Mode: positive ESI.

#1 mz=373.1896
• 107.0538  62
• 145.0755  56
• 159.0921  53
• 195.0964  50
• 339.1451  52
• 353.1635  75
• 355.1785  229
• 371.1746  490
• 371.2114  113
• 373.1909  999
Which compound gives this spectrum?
Neutral losses: H2O to 355.1785. Small ions: 145.0755 C9H9N2+. Observed at 207 s.

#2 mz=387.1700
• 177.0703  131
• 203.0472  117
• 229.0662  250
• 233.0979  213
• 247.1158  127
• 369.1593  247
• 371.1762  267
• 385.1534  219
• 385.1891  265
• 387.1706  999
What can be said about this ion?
Neutral losses: H2O to 369.1593. Observed at 141 s.

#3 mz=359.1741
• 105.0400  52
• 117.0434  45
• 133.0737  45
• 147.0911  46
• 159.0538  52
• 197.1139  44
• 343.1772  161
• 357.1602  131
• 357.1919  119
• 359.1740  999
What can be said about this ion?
Best ion formula, uncertain: C21H24N2NaO2+. Observed at 145 s.

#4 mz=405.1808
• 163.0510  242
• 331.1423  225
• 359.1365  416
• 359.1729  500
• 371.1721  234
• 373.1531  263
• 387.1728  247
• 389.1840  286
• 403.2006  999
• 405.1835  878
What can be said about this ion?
Neutral losses: CH4O to 373.1531. Observed at 138 s.

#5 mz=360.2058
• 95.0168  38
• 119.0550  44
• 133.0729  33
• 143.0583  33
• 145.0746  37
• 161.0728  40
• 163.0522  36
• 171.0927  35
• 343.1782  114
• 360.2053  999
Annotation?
Neutral losses: NH3 to 343.1782. Observed at 163 s.

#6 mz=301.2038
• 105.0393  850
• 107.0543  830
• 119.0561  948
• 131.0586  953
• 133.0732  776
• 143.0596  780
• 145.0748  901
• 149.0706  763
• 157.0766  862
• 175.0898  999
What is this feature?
Not annotated. Observed at 182 s.

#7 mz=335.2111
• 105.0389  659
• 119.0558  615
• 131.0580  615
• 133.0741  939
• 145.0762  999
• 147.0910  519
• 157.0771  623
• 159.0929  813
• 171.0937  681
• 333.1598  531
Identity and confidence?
Small ions: 145.0762 C9H9N2+. Observed at 123 s.

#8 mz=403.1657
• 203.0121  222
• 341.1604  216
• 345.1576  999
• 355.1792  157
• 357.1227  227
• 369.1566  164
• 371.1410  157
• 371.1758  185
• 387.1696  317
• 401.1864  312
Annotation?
Neutral losses: C2H6O to 357.1227. Observed at 171 s.

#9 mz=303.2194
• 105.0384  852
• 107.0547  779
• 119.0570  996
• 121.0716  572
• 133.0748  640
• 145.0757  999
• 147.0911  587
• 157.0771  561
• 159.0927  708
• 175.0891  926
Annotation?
Small ions: 145.0757 C9H9N2+. Observed at 156 s.

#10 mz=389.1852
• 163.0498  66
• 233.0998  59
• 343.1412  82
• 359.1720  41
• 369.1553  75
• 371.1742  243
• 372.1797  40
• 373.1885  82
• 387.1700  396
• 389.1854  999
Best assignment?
Neutral losses: H2O to 371.1742. Observed at 125 s.

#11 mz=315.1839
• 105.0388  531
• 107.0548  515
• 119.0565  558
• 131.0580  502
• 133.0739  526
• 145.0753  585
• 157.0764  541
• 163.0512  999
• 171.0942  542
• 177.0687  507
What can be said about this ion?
No annotation. Observed at 213 s.

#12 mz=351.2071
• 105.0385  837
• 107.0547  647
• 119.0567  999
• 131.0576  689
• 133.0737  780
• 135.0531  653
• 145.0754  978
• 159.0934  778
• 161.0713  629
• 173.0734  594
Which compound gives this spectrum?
Unassigned. Observed at 164 s.

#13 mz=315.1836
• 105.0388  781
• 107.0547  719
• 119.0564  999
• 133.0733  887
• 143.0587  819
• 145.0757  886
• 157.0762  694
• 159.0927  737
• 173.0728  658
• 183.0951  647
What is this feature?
Small ions: 145.0757 C9H9N2+. Observed at 175 s.

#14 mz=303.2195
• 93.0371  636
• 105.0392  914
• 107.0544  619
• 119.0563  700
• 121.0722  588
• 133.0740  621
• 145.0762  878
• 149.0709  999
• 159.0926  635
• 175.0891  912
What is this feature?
Small ions: 145.0762 C9H9N2+. Observed at 179 s.

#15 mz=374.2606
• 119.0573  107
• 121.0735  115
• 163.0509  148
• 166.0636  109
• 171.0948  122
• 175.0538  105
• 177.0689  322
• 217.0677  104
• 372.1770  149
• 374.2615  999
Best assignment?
Unknown. Observed at 128 s.

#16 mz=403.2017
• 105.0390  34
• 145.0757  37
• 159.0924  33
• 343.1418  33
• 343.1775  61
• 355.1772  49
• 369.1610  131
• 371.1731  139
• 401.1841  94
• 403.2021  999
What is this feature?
Small ions: 145.0757 C9H9N2+. Observed at 198 s.

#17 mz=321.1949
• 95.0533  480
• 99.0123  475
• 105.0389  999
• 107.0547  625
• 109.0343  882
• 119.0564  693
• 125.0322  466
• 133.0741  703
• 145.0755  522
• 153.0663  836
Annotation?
Small ions: 145.0755 C9H9N2+. Observed at 209 s.

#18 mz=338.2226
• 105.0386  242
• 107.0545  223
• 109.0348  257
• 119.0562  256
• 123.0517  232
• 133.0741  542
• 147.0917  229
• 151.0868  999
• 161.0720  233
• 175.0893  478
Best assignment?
Small ions: 151.0868 C8H11N2O+. Observed at 159 s.

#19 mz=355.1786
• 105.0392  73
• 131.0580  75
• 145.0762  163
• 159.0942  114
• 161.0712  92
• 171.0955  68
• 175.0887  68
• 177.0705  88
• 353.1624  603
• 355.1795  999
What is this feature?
Small ions: 145.0762 C9H9N2+. Ranked ion formulas (unconfirmed): C17H28N2O4P+ 0.24. Observed at 182 s.

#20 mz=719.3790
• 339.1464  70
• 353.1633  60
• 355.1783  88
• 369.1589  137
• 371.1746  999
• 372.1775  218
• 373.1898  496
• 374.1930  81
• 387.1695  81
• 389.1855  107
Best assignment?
Ranked ion formulas (unconfirmed): C34H59N2O12S+ 0.20. Observed at 169 s.

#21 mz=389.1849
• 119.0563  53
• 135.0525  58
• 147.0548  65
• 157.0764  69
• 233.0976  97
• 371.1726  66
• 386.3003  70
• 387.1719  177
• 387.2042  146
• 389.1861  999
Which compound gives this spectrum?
Neutral losses: H2O to 371.1726. Observed at 185 s.

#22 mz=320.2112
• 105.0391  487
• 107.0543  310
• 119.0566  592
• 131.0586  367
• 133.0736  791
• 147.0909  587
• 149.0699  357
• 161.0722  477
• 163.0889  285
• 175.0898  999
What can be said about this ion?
Not annotated. Observed at 159 s.

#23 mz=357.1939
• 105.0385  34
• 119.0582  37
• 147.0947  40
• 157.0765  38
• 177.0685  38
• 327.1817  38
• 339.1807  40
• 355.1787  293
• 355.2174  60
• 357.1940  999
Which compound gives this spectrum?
Neutral losses: CH2O to 327.1817. Ranked ion formulas (unconfirmed): C17H30N2O4P+ 0.50. Top candidate: [M+H]+ of C17H29N2O4P. Observed at 171 s.

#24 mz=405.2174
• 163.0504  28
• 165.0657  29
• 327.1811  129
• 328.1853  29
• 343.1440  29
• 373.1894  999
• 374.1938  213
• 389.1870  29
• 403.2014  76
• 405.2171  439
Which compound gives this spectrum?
Neutral losses: CH4O to 373.1894. Ranked ion formulas (unconfirmed): C17H33N4O5S+ 0.13. Observed at 158 s.

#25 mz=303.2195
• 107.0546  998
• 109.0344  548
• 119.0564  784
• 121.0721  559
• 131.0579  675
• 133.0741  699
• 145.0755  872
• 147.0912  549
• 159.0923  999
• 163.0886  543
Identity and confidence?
Unassigned. Observed at 132 s.

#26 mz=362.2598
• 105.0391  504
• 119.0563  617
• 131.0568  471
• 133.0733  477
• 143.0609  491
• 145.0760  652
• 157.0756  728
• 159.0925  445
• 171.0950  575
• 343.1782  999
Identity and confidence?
Small ions: 145.0760 C9H9N2+. Observed at 112 s.

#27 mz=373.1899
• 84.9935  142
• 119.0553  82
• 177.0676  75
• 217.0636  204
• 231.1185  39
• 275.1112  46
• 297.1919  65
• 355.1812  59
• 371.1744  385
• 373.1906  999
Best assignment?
Unassigned. Observed at 123 s.

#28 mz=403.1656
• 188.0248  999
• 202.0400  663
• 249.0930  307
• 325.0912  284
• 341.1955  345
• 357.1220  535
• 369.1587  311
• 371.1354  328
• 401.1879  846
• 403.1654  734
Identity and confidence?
Neutral losses: C2H6O to 357.1220. Observed at 120 s.

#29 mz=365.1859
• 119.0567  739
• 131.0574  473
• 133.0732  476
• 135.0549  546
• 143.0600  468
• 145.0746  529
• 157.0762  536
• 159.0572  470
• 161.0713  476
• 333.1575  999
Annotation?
No confident match or formula. Observed at 158 s.

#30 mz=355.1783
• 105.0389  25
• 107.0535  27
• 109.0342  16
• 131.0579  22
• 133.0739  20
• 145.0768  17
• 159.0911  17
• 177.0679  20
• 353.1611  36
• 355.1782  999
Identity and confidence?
No confident match or formula. Observed at 214 s.

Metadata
Organism or sample type: Sarcophyton glaucum
MS platform: maXis
Run details: setting: West Channel; strain: S. glaucum clade D; material: soft coral crude extract; latitude and longitude as deposited: 7.54 N, 134.47 E; extract: dichloromethane-methanol (1:1); method: C18 reverse phase, ESI positive, maXis
Project: Sarcophyton coral samples from Palau
